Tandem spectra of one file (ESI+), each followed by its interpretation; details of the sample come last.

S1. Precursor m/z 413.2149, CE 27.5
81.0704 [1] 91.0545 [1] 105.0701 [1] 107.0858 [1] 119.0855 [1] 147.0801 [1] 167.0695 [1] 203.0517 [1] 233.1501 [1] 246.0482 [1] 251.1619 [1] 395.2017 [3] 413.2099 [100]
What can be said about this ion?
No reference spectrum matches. No confident formula. Precursor loses C6H10O5 to 251.1619. Fragments with one fitting formula: 119.0855 C9H11+, 107.0858 C8H11+, 105.0701 C8H9+, 91.0545 C7H7+, 81.0704 C6H9+.

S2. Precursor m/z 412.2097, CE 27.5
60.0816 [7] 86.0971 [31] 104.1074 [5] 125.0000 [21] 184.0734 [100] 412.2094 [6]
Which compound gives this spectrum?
Tentatively the lipid LPC 9:1;O (C17H34NO8P, [M+H]+). Estimated probability 0.74.
Fragment ions: m/z 412.2094 C17H35NO8P+ (precursor) | m/z 184.0734 C5H15NO4P+ | m/z 125.0000 C2H6O4P+ | m/z 104.1074 C5H14NO+ | m/z 86.0971 C5H12N+ | m/z 60.0816 C3H10N+

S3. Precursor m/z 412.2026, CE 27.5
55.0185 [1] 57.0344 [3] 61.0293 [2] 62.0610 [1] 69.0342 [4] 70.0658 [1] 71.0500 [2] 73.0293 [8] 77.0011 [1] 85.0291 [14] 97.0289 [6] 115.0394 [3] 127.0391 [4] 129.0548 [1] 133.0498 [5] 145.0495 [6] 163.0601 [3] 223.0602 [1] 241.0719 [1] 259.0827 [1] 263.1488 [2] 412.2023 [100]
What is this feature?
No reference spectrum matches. No confident formula. Fragments with one fitting formula: 145.0495 C6H9O4+, 133.0498 C5H9O4+, 129.0548 C6H9O3+, 127.0391 C6H7O3+, 115.0394 C5H7O3+, 97.0289 C5H5O2+.

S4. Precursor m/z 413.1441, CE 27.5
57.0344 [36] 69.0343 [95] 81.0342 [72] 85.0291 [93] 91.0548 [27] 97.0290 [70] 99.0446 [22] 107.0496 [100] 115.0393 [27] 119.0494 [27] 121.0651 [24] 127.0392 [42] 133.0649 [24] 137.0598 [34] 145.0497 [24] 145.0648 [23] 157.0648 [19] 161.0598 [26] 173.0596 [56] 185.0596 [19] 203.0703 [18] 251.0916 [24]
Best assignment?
Ion C19H25O10+, likely [M+H]+ of C19H24O10; structure open. Estimated probability 0.84.
Ranked candidates: OC1C(OC2C3COC(O3)C(O)C2O)OC2COC(c3ccccc3)OC2C1O as [M+H]+: 42% | OC1OC2COC(C1O)C2OC1OC2COC(c3ccccc3)OC2C(O)C1O as [M+H]+: 7% | OCC1OC(O)C(O)C(O)C1OC1OC2COC(c3ccccc3)OC2C(O)C1O as [M+H-H2O]+: 4% | none of these: 47%
Fragment ions: m/z 251.0916 C13H15O5+ | m/z 203.0703 C12H11O3+ | m/z 185.0596 C12H9O2+ | m/z 173.0596 C11H9O2+ | m/z 161.0598 C10H9O2+ | m/z 157.0648 C11H9O+ | m/z 145.0648 C10H9O+ | m/z 145.0497 C6H9O4+ | m/z 137.0598 C8H9O2+ | m/z 133.0649 C9H9O+ | m/z 127.0392 C6H7O3+ | m/z 121.0651 C8H9O+ | m/z 119.0494 C8H7O+ | m/z 115.0393 C5H7O3+ | m/z 107.0496 C7H7O+ | m/z 99.0446 C5H7O2+ | m/z 97.0290 C5H5O2+ | m/z 91.0548 C7H7+ | m/z 85.0291 C4H5O2+ | m/z 81.0342 C5H5O+ | m/z 69.0343 C4H5O+ | m/z 57.0344 C3H5O+

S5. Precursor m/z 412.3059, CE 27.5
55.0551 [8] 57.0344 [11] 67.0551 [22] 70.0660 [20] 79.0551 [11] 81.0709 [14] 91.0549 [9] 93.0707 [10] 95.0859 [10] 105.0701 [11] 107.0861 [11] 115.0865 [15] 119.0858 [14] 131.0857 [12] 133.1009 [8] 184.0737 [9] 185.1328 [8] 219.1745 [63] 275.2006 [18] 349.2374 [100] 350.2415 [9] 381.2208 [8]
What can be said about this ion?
Ion C23H42NO5+, likely [M+NH4]+ of C23H38O5; structure open. Estimated probability 0.89.
Fragment ions: m/z 349.2374 C21H33O4+ (loss of C2H9NO) | m/z 219.1745 C15H23O+ | m/z 185.1328 C14H17+ | m/z 133.1009 C10H13+ | m/z 131.0857 C10H11+ | m/z 119.0858 C9H11+ | m/z 107.0861 C8H11+ | m/z 105.0701 C8H9+ | m/z 95.0859 C7H11+ | m/z 93.0707 C7H9+ | m/z 91.0549 C7H7+ | m/z 81.0709 C6H9+ | m/z 79.0551 C6H7+ | m/z 67.0551 C5H7+ | m/z 57.0344 C3H5O+ | m/z 55.0551 C4H7+

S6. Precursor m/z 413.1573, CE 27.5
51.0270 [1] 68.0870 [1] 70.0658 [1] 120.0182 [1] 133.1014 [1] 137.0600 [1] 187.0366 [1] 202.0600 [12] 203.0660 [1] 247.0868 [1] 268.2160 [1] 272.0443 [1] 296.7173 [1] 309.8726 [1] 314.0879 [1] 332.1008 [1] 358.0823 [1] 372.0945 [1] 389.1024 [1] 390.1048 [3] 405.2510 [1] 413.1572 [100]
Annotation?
Tentative composition C21H26NaO7+. Estimated probability 0.79.
Fragment ions: m/z 413.1572 C21H26NaO7+ (precursor) | m/z 202.0600 C10H11NaO3+• | m/z 187.0366 C9H8NaO3+ | m/z 137.0600 C8H9O2+ | m/z 133.1014 C10H13+

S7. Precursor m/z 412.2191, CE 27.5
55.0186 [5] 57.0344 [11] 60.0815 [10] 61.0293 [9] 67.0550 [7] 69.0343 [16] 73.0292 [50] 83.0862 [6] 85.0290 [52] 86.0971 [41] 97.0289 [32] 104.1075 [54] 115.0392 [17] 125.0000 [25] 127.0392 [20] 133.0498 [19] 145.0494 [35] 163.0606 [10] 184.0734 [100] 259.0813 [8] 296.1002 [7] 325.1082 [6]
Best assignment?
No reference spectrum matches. No confident formula. Fragments with one fitting formula: 163.0606 C6H11O5+, 133.0498 C5H9O4+, 127.0392 C6H7O3+, 115.0392 C5H7O3+, 104.1075 C5H14NO+, 97.0289 C5H5O2+, 86.0971 C5H12N+, 85.0290 C4H5O2+.

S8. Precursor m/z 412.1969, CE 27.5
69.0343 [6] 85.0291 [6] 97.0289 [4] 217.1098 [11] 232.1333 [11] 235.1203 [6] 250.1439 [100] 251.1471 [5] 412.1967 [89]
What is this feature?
Ion C20H30NO8+, likely [M+H]+ of C20H29NO8; structure open. Estimated probability 0.79.
Fragment ions: m/z 412.1967 C20H30NO8+ (precursor) | m/z 250.1439 C14H20NO3+ | m/z 232.1333 C14H18NO2+ | m/z 217.1098 C13H15NO2+• | m/z 85.0291 C4H5O2+ | m/z 69.0343 C4H5O+

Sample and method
Study organism: Sagittaria trifolia
Mass spectrometer: Q Exactive
Data set: Reference metabolome of Sagittaria trifolia, several tissues, redundant spectra removed
